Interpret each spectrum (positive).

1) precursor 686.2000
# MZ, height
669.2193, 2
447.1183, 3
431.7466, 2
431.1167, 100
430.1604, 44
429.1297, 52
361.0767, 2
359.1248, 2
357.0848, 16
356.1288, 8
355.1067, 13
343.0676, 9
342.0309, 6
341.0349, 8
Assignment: Reads as siloxane background ion. A better scan would help confirm this. RT = 21.8 min

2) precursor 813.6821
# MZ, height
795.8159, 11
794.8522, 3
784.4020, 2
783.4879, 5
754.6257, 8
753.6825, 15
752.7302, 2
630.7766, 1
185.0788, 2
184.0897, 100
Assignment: Tentative composition C47H94N2O6P+. A better scan would help confirm this. RT = 22.7 min

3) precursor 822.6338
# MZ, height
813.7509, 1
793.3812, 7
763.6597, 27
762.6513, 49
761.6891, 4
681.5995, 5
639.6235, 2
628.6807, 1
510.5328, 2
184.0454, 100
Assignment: Tentative composition C48H89NO7P+. A better scan would help confirm this. RT = 22.4 min

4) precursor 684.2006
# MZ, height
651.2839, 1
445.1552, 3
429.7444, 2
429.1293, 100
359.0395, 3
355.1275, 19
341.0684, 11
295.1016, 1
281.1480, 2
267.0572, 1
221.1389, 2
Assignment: Reads as siloxane background ion. A better scan would help confirm this. RT = 21.9 min

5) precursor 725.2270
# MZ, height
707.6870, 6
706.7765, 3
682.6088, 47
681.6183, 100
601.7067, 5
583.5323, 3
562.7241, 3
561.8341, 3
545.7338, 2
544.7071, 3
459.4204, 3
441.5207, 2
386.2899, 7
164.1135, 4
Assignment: Tentative composition C33H41O18+. A better scan would help confirm this. Much of the strong signal is not assigned to this ion. RT = 21.8 min

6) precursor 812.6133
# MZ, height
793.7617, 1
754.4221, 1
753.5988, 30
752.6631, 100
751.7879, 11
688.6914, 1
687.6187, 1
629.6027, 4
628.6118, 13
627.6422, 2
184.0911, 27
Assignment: Tentative composition C46H87NO8P+. A better scan would help confirm this. Much of the strong signal is not assigned to this ion. RT = 22.0 min

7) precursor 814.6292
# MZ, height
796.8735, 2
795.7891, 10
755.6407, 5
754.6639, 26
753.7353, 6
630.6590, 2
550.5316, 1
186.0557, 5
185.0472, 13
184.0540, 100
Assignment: Composition C46H89NO8P+; not identified further. A better scan would help confirm this. RT = 22.2 min

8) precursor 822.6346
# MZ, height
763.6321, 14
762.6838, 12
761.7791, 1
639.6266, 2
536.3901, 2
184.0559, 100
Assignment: Tentative composition C48H89NO7P+. A better scan would help confirm this. Much of the strong signal is not assigned to this ion. RT = 21.9 min

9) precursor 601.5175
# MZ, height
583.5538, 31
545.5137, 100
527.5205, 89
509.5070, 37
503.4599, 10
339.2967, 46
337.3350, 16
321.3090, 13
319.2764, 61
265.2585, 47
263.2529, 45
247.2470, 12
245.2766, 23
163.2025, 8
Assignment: Tentative composition C39H69O4+. A better scan would help confirm this. RT = 22.5 min

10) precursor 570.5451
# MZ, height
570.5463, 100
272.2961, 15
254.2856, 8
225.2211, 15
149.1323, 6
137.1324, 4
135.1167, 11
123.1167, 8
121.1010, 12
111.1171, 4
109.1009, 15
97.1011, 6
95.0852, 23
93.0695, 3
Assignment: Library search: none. No formula scored well. Fragments with one fitting formula: 149.1323 C11H17+, 137.1324 C10H17+, 135.1167 C10H15+, 123.1167 C9H15+, 121.1010 C9H13+, 111.1171 C8H15+, 109.1009 C8H13+, 97.1011 C7H13+, 95.0852 C7H11+, 93.0695 C7H9+. RT = 22.7 min

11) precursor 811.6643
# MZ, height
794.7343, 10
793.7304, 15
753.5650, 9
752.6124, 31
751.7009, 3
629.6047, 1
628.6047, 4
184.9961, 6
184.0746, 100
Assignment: Probably SM 42:3;O2, C47H91N2O6P, as [M+H]+. RT = 22.2 min.
Peaks: 184.9961: C2H6N2O6P+ | 184.0746: C12H10NO+

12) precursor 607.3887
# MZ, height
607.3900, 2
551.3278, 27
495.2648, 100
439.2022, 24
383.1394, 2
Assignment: C38H56O4P+; most likely C38H55O4P as [M+H]+. No structure assigned. Likely class: Organic phosphoric acids and derivatives. RT = 21.2 min.
Structure candidates for C38H55O4P [M+H]+, most likely first: CC(C)(C)c1ccc(OP(=O)(Oc2ccc(C(C)(C)C)cc2C(C)(C)C)Oc2ccc(C(C)(C)C)cc2C(C)(C)C)cc1 (in silico) (16%) | (2-tert-butylphenyl) bis(2,4-ditert-butylphenyl) phosphate, CC(C)(C)c1ccc(OP(=O)(Oc2ccccc2C(C)(C)C)Oc2ccc(C(C)(C)C)cc2C(C)(C)C)c(C(C)(C)C)c1 (4%) | something else (80%)
Peaks: 607.3900: C38H56O4P+ precursor | 551.3278: C34H48O4P+ | 495.2648: C30H40O4P+ | 439.2022: C26H32O4P+

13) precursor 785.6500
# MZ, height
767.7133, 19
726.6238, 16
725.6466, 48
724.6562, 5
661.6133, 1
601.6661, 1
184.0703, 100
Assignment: Tentative composition C45H90N2O6P+. RT = 22.6 min

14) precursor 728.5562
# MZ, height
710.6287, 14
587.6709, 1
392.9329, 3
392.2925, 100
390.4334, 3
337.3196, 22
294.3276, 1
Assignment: Tentative composition C41H79NO7P+. Likely class: Glycerophospholipids. RT = 22.1 min

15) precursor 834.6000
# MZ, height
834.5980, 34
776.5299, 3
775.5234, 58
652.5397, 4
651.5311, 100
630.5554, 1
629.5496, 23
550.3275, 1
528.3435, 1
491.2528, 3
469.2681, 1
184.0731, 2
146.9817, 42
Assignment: Tentative composition C46H86NNaO8P+. Likely class: Glycerophospholipids. RT = 21.4 min.
Peaks: 834.5980: C46H86NNaO8P+ precursor | 775.5234: C43H77NaO8P+ | 146.9817: C2H5NaO4P+

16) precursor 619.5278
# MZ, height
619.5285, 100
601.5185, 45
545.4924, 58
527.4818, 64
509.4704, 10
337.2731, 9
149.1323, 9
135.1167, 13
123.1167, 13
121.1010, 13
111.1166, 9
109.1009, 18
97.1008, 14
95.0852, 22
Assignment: C39H71O5+; most likely C39H70O5 as [M+H]+. No structure assigned. RT = 22.6 min.
Peaks: 619.5285: C39H71O5+ precursor | 601.5185: C39H69O4+ | 545.4924: C36H65O3+ | 527.4818: C36H63O2+ | 509.4704: C36H61O+ | 337.2731: C21H37O3+ | 149.1323: C11H17+ | 135.1167: C10H15+ | 123.1167: C9H15+ | 121.1010: C9H13+ | 111.1166: C8H15+ | 109.1009: C8H13+ | 97.1008: C7H13+ | 95.0852: C7H11+

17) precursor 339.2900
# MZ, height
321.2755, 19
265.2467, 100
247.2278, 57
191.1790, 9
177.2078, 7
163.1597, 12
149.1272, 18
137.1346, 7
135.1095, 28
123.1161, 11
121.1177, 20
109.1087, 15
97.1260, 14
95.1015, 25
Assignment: Tentative composition C21H39O3+. A better scan would help confirm this. RT = 22.6 min

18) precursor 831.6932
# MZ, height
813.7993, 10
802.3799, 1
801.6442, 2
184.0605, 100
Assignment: C47H96N2O7P+; most likely C47H95N2O7P as [M+H]+. No structure assigned. A better scan would help confirm this. RT = 22.6 min.
Peaks: 184.0605: C8H10NO4+

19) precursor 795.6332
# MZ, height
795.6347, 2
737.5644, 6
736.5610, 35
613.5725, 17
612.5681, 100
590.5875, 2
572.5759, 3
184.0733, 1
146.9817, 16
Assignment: C44H89N2NaO6P+; most likely C44H89N2O6P as [M+Na]+. No structure assigned. Likely class: Sphingolipids. RT = 22.8 min.
Peaks: 795.6347: C44H89N2NaO6P+ precursor | 736.5610: C41H80NNaO6P+ | 146.9817: C2H5NaO4P+

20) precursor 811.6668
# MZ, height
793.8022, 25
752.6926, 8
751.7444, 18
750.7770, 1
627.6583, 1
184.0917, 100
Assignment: Tentative composition C47H92N2O6P+. A better scan would help confirm this. Much of the strong signal is not assigned to this ion. RT = 22.5 min

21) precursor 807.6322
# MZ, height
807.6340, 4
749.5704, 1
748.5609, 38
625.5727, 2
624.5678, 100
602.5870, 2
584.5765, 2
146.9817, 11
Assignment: Tentatively the lipid SM 40:2;O2 (C45H89N2O6P, [M+Na]+). RT = 22.3 min.
Peaks: 807.6340: C45H89N2NaO6P+ precursor | 748.5609: C42H80NNaO6P+ | 146.9817: C2H5NaO4P+

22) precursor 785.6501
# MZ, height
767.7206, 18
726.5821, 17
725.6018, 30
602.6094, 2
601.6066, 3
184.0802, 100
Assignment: Composition C45H90N2O6P+; not identified further. RT = 22.0 min

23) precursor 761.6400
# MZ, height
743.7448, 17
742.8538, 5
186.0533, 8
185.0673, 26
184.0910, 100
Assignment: Tentative composition C43H88N2O6P+. The selected precursor is its M+2 isotope peak. RT = 22.1 min

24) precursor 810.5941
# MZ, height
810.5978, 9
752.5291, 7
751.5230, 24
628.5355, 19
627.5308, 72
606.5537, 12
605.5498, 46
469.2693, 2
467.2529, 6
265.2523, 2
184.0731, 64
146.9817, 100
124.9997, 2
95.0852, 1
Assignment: Composition C44H86NNaO8P+; not identified further. A better scan would help confirm this. RT = 22.0 min.
Peaks: 810.5978: C44H86NNaO8P+ precursor | 751.5230: C41H77NaO8P+ | 605.5498: C39H73O4+ | 467.2529: C23H41NaO6P+ | 146.9817: C2H5NaO4P+

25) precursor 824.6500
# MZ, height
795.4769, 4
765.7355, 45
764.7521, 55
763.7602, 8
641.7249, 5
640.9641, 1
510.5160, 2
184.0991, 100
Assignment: Tentative composition C48H91NO7P+. A better scan would help confirm this. Much of the strong signal is not assigned to this ion. RT = 22.7 min

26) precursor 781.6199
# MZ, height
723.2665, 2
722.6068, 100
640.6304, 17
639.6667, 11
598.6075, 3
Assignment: C43H87N2NaO6P+; most likely C43H87N2O6P as [M+Na]+. No structure assigned. Likely class: Sphingolipids. A better scan would help confirm this. RT = 22.2 min.
Peaks: 639.6667: C42H87O3+

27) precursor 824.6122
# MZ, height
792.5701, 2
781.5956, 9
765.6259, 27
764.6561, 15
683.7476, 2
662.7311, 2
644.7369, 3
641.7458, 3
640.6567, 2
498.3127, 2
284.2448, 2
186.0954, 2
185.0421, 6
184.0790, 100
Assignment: Tentative composition C47H87NO8P+. A better scan would help confirm this. Much of the strong signal is not assigned to this ion. RT = 21.7 min

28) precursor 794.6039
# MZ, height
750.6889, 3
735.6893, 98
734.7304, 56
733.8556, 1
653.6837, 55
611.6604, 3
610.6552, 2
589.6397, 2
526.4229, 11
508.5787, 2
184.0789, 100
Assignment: Tentative composition C46H85NO7P+. Much of the strong signal is not assigned to this ion. RT = 21.7 min

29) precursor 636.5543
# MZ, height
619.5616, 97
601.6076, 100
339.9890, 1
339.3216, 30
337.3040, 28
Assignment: Tentative composition C39H74NO5+. A better scan would help confirm this. Much of the strong signal is not assigned to this ion. RT = 22.5 min

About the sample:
Mass spectrometer: LTQ Velos ETD
This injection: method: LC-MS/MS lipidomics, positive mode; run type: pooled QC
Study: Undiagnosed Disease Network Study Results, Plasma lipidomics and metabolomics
